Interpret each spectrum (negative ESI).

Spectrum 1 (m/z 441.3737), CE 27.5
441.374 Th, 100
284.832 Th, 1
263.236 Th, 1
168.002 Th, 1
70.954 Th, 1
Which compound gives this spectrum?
Tentative composition C30H49O2-.

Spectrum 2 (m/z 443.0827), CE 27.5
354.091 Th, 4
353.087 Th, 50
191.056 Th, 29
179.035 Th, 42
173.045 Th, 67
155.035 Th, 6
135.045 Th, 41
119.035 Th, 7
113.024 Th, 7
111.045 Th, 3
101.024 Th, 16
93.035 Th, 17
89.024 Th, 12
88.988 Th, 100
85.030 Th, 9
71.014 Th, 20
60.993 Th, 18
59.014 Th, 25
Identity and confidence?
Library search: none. Formula: undetermined. By mass alone: 113.024 C5H5O3-, 101.024 C4H5O3-, 93.035 C6H5O-, 89.024 C3H5O3-, 85.030 C4H5O2-, 71.014 C3H3O2-, 59.014 C2H3O2-. Possible markers: 93.035 (phenolate).

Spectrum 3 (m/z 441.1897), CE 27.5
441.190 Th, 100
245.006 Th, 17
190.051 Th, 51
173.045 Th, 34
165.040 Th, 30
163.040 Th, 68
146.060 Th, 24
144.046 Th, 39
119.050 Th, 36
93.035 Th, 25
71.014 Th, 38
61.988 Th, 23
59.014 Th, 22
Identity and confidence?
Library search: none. Formula: undetermined. By mass alone: 93.035 C6H5O-, 71.014 C3H3O2-, 59.014 C2H3O2-. Possible markers: 93.035 (phenolate).

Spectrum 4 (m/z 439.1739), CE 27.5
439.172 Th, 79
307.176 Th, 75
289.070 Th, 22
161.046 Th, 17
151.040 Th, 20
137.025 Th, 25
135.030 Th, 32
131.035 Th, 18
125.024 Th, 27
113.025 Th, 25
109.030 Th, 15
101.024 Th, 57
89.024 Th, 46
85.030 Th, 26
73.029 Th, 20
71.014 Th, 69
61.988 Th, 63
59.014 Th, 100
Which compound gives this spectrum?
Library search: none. Tentative formulas, best first: C18H32O10P- (93% of fragment height). Assuming C18H32O10P-: fragment formulas: 307.176 C14H27O7-, 289.070 C8H18O9P-, 161.046 C6H9O5-, 151.040 C8H7O3-, 137.025 C7H5O3-, 135.030 C4H7O5-, 131.035 C5H7O4-, 125.024 C6H5O3-, 113.025 C5H5O3-, 109.030 C6H5O2-, 101.024 C4H5O3-, 89.024 C3H5O3-, 85.030 C4H5O2-, 73.029 C3H5O2-, 71.014 C3H3O2-, 59.014 C2H3O2-.

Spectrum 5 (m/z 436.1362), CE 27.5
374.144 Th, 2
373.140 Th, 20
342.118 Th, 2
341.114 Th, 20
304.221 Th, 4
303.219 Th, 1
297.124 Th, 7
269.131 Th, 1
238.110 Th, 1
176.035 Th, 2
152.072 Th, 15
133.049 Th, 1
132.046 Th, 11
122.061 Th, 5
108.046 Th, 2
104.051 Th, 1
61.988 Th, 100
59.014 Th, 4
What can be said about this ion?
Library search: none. Tentative formulas, best first: C19H22N3O9- (80% of fragment height). Assuming C19H22N3O9-: peaks explained: 341.114 C18H17N2O5-, 297.124 C17H17N2O3-, 152.072 C8H10NO2-, 132.046 C8H6NO-, 122.061 C7H8NO-.

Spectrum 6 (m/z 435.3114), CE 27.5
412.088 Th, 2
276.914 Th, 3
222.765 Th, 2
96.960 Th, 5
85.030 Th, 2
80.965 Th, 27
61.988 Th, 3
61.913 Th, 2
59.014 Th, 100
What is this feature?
Tentative composition C26H43O5-.
Candidates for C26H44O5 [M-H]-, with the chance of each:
27% CCCCCCCCC=CCCCCCCCC=C1CC(CO)(COC(C)=O)OC1=O
73% not listed
Assigned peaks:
59.014 C2H3O2-

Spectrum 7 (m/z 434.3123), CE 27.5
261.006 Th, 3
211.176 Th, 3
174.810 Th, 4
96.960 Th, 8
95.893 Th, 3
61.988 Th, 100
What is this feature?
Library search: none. Tentative formulas, best first: C22H44NO7- (50% of fragment height).

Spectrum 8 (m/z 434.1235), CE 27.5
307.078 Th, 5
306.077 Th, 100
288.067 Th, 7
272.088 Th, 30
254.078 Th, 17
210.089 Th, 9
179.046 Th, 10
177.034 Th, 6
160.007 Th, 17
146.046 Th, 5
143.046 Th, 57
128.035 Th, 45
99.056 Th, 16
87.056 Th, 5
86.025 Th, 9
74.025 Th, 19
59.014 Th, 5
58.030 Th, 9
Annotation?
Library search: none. Tentative formulas, best first: C16H24N3O9S- (93% of fragment height). By mass alone: 146.046 C5H8NO4-, 143.046 C5H7N2O3-, 128.035 C5H6NO3-, 99.056 C4H7N2O-, 87.056 C3H7N2O-, 86.025 C3H4NO2-, 74.025 C2H4NO2-, 59.014 C2H3O2-, 58.030 C2H4NO-. Possible markers: 74.025 (glycinate).

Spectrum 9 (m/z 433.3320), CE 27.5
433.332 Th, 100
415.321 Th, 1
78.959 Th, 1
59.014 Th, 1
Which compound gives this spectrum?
Ion C27H45O4-, likely [M-H]- of C27H46O4; structure open.

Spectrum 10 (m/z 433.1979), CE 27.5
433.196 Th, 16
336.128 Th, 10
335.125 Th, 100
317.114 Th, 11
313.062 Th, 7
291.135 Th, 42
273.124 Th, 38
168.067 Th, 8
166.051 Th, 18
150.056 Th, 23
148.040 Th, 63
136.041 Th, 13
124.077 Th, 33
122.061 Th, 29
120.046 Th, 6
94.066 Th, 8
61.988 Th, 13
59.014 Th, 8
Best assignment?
Tentative composition C22H29N2O7-.
Assigned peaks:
433.196 precursor
335.125 C16H19N2O6- loss of C6H10O
317.114 C16H17N2O5-
291.135 C15H19N2O4-
273.124 C15H17N2O3-
168.067 C8H10NO3-
166.051 C8H8NO3-
150.056 C8H8NO2-
148.040 C8H6NO2-
136.041 C7H6NO2-
124.077 C7H10NO-
122.061 C7H8NO-
120.046 C7H6NO-
94.066 C6H8N-
59.014 C2H3O2-

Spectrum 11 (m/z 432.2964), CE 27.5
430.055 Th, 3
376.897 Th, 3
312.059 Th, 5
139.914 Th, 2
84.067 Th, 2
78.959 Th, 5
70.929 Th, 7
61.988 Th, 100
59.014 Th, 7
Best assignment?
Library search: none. Tentative formulas, best first: C22H42NO7- (49% of fragment height). By mass alone: 59.014 C2H3O2-.

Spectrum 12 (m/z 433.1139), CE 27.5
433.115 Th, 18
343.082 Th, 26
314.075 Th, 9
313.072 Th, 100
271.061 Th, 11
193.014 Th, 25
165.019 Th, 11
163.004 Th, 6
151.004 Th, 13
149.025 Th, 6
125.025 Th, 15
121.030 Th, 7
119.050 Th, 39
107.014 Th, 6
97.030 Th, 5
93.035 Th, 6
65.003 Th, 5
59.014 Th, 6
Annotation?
Likely 8-C-Glucosylnaringenin, O=C1CC(c2ccc(O)cc2)Oc2c1c(O)cc(O)c2C1OC(CO)C(O)C(O)C1O or a close isomer (C21H22O10, [M-H]-). Class: Flavonoids.
Candidates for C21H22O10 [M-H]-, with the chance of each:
17% Hemiphloin, O=C1CC(c2ccc(O)cc2)Oc2cc(O)c(C3OC(CO)C(O)C(O)C3O)c(O)c21
13% 8-C-Glucosylnaringenin, O=C1CC(c2ccc(O)cc2)Oc2c1c(O)cc(O)c2C1OC(CO)C(O)C(O)C1O
70% not listed
Assigned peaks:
433.115 precursor
343.082 C18H15O7- loss of C3H6O3
313.072 C17H13O6-
271.061 C15H11O5-
193.014 C9H5O5-
165.019 C8H5O4-
149.025 C8H5O3-
125.025 C6H5O3-
121.030 C7H5O2-
119.050 C8H7O-
97.030 C5H5O2-
93.035 C6H5O-
65.003 C4HO-
59.014 C2H3O2-

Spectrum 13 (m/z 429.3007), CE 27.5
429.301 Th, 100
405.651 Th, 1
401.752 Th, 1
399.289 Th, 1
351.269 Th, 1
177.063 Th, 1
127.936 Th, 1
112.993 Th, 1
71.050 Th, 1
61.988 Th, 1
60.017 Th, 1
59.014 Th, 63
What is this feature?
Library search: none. Tentative formulas, best first: C27H41O4- (57% of fragment height). If right, neutral C27H42O4, [M-H]-. By mass alone: 59.014 C2H3O2-.

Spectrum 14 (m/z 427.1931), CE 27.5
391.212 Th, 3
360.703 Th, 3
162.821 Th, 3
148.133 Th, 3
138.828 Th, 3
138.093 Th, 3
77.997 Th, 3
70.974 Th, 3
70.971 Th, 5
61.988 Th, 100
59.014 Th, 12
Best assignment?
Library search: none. Tentative formulas, best first: C16H31N2O11- (52% of fragment height). By mass alone: 59.014 C2H3O2-.

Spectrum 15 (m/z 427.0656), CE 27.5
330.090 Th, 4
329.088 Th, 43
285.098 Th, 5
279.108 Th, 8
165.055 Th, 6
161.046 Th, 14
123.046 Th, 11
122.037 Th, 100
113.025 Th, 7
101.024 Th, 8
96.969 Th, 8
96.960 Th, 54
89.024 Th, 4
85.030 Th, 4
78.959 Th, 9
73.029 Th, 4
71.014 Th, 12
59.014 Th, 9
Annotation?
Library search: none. Formula: undetermined. By mass alone: 161.046 C6H9O5-, 113.025 C5H5O3-, 101.024 C4H5O3-, 71.014 C3H3O2-, 59.014 C2H3O2-.

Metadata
Organism listed for the study: Tamarindus indica
Mass spectrometer: Q Exactive
Data set: Reference metabolome of Tamarindus indica, several tissues, redundant spectra removed
